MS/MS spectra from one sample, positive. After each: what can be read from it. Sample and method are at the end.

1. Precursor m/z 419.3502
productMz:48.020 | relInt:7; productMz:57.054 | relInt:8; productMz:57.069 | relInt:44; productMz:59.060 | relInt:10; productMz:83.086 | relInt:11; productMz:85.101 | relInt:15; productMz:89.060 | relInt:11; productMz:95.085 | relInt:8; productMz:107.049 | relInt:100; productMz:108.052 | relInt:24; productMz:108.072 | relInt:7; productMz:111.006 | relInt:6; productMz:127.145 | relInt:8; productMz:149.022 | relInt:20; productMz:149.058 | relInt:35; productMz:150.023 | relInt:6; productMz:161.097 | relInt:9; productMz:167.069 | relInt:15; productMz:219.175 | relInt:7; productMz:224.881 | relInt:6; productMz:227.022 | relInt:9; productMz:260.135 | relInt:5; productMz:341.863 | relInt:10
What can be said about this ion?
Tentatively decyl 3-(3,5-ditert-butyl-4-hydroxyphenyl)propanoate, CCCCCCCCCCOC(=O)CCc1cc(C(C)(C)C)c(O)c(C(C)(C)C)c1 or a related isomer (C27H46O3, [M+H]+). Likely class: Fatty Acyls. (p = 0.52). Observed at 18.5 min.
Chance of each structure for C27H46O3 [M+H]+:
  decyl 3-(3,5-ditert-butyl-4-hydroxyphenyl)propanoate, CCCCCCCCCCOC(=O)CCc1cc(C(C)(C)C)c(O)c(C(C)(C)C)c1 0.29
  CC(C)CCCCCCCOC(=O)CCc1cc(C(C)(C)C)c(O)c(C(C)(C)C)c1 0.11
  CCC(C)CCCCCCOC(=O)CCc1cc(C(C)(C)C)c(O)c(C(C)(C)C)c1 0.07
  octadecyl 3-(4-hydroxyphenyl)propanoate, CCCCCCCCCCCCCCCCCCOC(=O)CCc1ccc(O)cc1 0.07
  decyl 3-(2,6-ditert-butyl-4-hydroxyphenyl)propanoate, CCCCCCCCCCOC(=O)CCc1c(C(C)(C)C)cc(O)cc1C(C)(C)C 0.06
  none of these 0.40
Assigned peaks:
  57.069 C4H9+
  83.086 C6H11+
  85.101 C6H13+
  95.085 C7H11+
  107.049 C7H7O+
  111.006 C5H3O3+
  161.097 C11H13O+
  167.069 C9H11O3+
  219.175 C15H23O+

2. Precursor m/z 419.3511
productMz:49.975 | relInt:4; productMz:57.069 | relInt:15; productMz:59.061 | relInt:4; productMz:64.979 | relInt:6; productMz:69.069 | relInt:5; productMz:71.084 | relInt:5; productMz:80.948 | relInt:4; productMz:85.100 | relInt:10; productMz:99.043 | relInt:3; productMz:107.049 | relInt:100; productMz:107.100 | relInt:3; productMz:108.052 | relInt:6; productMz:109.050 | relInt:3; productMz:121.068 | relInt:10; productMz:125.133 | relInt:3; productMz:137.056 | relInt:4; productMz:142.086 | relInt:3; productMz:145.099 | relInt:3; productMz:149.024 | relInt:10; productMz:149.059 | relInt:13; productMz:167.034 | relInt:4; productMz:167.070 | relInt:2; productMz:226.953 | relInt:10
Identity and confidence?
Ion C27H47O3+, likely [M+H]+ of C27H46O3; structure open. Likely class: Fatty Acyls. (p = 0.94). Observed at 18.5 min.
Chance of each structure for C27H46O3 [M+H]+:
  octadecyl 3-(4-hydroxyphenyl)propanoate, CCCCCCCCCCCCCCCCCCOC(=O)CCc1ccc(O)cc1 0.29
  none of these 0.71
Assigned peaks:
  57.069 C4H9+
  69.069 C5H9+
  71.084 C5H11+
  85.100 C6H13+
  107.049 C7H7O+
  149.059 C9H9O2+

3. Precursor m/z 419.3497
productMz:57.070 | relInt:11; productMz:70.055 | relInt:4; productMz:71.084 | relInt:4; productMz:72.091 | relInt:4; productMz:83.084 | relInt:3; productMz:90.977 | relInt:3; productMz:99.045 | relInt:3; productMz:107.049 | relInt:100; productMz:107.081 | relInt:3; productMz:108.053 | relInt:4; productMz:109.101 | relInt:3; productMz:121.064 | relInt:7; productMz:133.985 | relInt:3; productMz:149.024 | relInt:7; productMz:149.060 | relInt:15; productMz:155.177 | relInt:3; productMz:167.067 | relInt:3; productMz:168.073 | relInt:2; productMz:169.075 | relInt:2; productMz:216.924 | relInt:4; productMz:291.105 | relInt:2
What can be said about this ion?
Tentatively octadecyl 3-(4-hydroxyphenyl)propanoate, CCCCCCCCCCCCCCCCCCOC(=O)CCc1ccc(O)cc1 or a related isomer (C27H46O3, [M+H]+). (p = 0.60). Observed at 18.5 min.
Chance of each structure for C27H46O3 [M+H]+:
  octadecyl 3-(4-hydroxyphenyl)propanoate, CCCCCCCCCCCCCCCCCCOC(=O)CCc1ccc(O)cc1 0.60
  3-(4-octadecoxyphenyl)propanoic acid, CCCCCCCCCCCCCCCCCCOc1ccc(CCC(=O)O)cc1 0.05
  none of these 0.35
Assigned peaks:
  57.070 C4H9+
  107.049 C7H7O+
  121.064 C8H9O+
  149.060 C9H9O2+

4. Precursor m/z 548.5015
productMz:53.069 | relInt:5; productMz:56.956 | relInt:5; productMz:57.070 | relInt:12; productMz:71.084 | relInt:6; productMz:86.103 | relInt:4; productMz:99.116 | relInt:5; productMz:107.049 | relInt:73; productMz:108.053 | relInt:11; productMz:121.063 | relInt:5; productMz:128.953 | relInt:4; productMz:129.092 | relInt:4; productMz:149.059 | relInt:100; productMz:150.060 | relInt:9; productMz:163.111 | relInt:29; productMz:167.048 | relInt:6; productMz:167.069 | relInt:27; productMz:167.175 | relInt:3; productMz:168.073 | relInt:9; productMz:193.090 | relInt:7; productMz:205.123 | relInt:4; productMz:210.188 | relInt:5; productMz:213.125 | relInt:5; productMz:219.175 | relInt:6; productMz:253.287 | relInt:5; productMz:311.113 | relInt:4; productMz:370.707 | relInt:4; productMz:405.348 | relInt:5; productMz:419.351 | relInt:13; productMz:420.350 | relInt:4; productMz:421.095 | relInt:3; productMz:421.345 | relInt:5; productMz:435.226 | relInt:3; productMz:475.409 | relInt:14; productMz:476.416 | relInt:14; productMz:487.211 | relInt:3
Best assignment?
Tentatively Irganox 1076, CCCCCCCCCCCCCCCCCCOC(=O)CCc1cc(C(C)(C)C)c(O)c(C(C)(C)C)c1 or a related isomer (C35H62O3, [M+NH4]+). Likely class: Fatty Acyls. (p = 0.70). Observed at 18.5 min.
Chance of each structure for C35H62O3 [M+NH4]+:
  Irganox 1076, CCCCCCCCCCCCCCCCCCOC(=O)CCc1cc(C(C)(C)C)c(O)c(C(C)(C)C)c1 0.70
  octadecyl 3-(2,3-ditert-butyl-4-hydroxyphenyl)propanoate, CCCCCCCCCCCCCCCCCCOC(=O)CCc1ccc(O)c(C(C)(C)C)c1C(C)(C)C 0.05
  none of these 0.25
Assigned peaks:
  57.070 C4H9+
  71.084 C5H11+
  99.116 C7H15+
  107.049 C7H7O+
  121.063 C8H9O+
  149.059 C9H9O2+
  163.111 C11H15O+
  167.069 C9H11O3+
  219.175 C15H23O+
  253.287 C18H37+
  419.351 C27H47O3+

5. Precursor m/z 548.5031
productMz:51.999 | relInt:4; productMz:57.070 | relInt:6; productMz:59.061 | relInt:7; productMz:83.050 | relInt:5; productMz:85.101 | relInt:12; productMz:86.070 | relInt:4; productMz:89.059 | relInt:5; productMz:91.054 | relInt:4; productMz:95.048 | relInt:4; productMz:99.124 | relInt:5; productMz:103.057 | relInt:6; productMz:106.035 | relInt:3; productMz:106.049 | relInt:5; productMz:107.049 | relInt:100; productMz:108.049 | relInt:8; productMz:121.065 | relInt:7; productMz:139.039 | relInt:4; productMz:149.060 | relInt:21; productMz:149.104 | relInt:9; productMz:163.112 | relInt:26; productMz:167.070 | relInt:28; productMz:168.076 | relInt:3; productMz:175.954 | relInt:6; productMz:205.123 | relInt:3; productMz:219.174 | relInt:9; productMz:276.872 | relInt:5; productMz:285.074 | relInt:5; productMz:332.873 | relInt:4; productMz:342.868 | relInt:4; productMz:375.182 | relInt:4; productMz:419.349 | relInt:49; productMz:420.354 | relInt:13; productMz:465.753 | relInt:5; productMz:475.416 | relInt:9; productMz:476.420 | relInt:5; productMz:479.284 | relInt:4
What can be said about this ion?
Tentatively Irganox 1076, CCCCCCCCCCCCCCCCCCOC(=O)CCc1cc(C(C)(C)C)c(O)c(C(C)(C)C)c1 or a related isomer (C35H62O3, [M+NH4]+). Likely class: Fatty Acyls. (p = 0.68). Observed at 18.5 min.
Chance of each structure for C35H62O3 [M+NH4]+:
  Irganox 1076, CCCCCCCCCCCCCCCCCCOC(=O)CCc1cc(C(C)(C)C)c(O)c(C(C)(C)C)c1 0.68
  octadecyl 3-(2,3-ditert-butyl-4-hydroxyphenyl)propanoate, CCCCCCCCCCCCCCCCCCOC(=O)CCc1ccc(O)c(C(C)(C)C)c1C(C)(C)C 0.05
  none of these 0.27
Assigned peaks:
  57.070 C4H9+
  85.101 C6H13+
  91.054 C7H7+
  107.049 C7H7O+
  121.065 C8H9O+
  149.060 C9H9O2+
  163.112 C11H15O+
  167.070 C9H11O3+
  219.174 C15H23O+
  419.349 C27H47O3+
  475.416 C31H55O3+

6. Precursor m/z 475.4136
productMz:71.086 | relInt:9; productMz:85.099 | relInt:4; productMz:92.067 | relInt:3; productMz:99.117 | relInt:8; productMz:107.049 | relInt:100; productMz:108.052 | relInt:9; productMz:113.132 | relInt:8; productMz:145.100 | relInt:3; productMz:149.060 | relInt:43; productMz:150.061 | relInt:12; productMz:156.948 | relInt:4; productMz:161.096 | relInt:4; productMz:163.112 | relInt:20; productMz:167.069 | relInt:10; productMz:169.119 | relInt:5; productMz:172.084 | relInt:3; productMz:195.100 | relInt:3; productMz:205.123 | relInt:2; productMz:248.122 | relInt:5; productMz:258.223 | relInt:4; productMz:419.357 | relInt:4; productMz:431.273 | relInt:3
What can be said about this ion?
Tentatively octadecyl 3-(3-tert-butyl-4-hydroxyphenyl)propanoate, CCCCCCCCCCCCCCCCCCOC(=O)CCc1ccc(O)c(C(C)(C)C)c1 or a related isomer (C31H54O3, [M+H]+). Likely class: Fatty Acyls. (p = 0.52). Observed at 18.5 min.
Chance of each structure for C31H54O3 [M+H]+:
  octadecyl 3-(3-tert-butyl-4-hydroxyphenyl)propanoate, CCCCCCCCCCCCCCCCCCOC(=O)CCc1ccc(O)c(C(C)(C)C)c1 0.33
  octadecyl 3-(3-butyl-4-hydroxyphenyl)propanoate, CCCCCCCCCCCCCCCCCCOC(=O)CCc1ccc(O)c(CCCC)c1 0.05
  octadecyl 3-(2-tert-butyl-4-hydroxyphenyl)propanoate, CCCCCCCCCCCCCCCCCCOC(=O)CCc1ccc(O)cc1C(C)(C)C 0.03
  none of these 0.59
Assigned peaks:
  71.086 C5H11+
  99.117 C7H15+
  107.049 C7H7O+
  113.132 C8H17+
  149.060 C9H9O2+
  163.112 C11H15O+
  167.069 C9H11O3+

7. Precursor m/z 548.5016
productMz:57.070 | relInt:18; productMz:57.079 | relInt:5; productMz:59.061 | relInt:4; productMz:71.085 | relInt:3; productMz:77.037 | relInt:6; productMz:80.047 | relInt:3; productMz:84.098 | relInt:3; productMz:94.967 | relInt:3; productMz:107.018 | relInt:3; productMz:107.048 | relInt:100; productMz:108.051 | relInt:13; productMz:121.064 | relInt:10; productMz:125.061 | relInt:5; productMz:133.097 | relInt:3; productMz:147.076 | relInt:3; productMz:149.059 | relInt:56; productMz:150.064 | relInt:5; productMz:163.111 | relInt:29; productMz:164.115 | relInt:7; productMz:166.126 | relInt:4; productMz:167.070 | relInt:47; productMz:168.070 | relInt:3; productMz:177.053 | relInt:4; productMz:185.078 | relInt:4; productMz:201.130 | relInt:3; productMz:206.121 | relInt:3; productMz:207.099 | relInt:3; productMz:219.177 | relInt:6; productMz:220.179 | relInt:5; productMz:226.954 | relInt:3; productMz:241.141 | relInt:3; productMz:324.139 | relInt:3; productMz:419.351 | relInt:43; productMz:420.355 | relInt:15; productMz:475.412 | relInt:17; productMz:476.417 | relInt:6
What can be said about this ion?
Tentatively Irganox 1076, CCCCCCCCCCCCCCCCCCOC(=O)CCc1cc(C(C)(C)C)c(O)c(C(C)(C)C)c1 or a related isomer (C35H62O3, [M+NH4]+). Likely class: Fatty Acyls. (p = 0.70). Observed at 18.5 min.
Chance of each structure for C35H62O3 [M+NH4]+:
  Irganox 1076, CCCCCCCCCCCCCCCCCCOC(=O)CCc1cc(C(C)(C)C)c(O)c(C(C)(C)C)c1 0.70
  octadecyl 3-(2,3-ditert-butyl-4-hydroxyphenyl)propanoate, CCCCCCCCCCCCCCCCCCOC(=O)CCc1ccc(O)c(C(C)(C)C)c1C(C)(C)C 0.05
  none of these 0.25
Assigned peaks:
  57.070 C4H9+
  77.037 C6H5+
  107.048 C7H7O+
  121.064 C8H9O+
  149.059 C9H9O2+
  163.111 C11H15O+
  167.070 C9H11O3+
  419.351 C27H47O3+
  475.412 C31H55O3+

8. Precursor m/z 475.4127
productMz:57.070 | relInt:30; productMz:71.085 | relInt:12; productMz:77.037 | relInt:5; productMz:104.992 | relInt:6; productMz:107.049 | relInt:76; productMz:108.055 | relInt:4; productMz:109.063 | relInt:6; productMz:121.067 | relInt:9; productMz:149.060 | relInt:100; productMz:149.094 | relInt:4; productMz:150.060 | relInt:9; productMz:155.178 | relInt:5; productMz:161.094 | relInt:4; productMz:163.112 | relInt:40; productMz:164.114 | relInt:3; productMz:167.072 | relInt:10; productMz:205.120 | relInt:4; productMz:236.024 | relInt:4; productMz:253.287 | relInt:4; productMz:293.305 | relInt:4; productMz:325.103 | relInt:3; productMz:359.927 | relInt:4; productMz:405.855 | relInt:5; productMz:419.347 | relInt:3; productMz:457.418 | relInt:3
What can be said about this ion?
Tentatively octadecyl 3-(3-tert-butyl-4-hydroxyphenyl)propanoate, CCCCCCCCCCCCCCCCCCOC(=O)CCc1ccc(O)c(C(C)(C)C)c1 or a related isomer (C31H54O3, [M+H]+). Likely class: Fatty Acyls. (p = 0.51). Observed at 18.6 min.
Chance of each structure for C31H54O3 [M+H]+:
  octadecyl 3-(3-tert-butyl-4-hydroxyphenyl)propanoate, CCCCCCCCCCCCCCCCCCOC(=O)CCc1ccc(O)c(C(C)(C)C)c1 0.51
  tetradecyl 3-(3,5-ditert-butyl-4-hydroxyphenyl)propanoate, CCCCCCCCCCCCCCOC(=O)CCc1cc(C(C)(C)C)c(O)c(C(C)(C)C)c1 0.04
  none of these 0.45
Assigned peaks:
  57.070 C4H9+
  71.085 C5H11+
  107.049 C7H7O+
  109.063 C7H9O+
  149.060 C9H9O2+
  155.178 C11H23+
  163.112 C11H15O+

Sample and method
Source: Nepenthes x ventrata
MS platform: Bruker Daltonics maXis series
Sample: material: pitcher tissue; treatment: fed Drosophila melanogaster; time: 72 h; method: diluted 1:10 injection, positive mode; extract: non-polar (MTBE)
Title: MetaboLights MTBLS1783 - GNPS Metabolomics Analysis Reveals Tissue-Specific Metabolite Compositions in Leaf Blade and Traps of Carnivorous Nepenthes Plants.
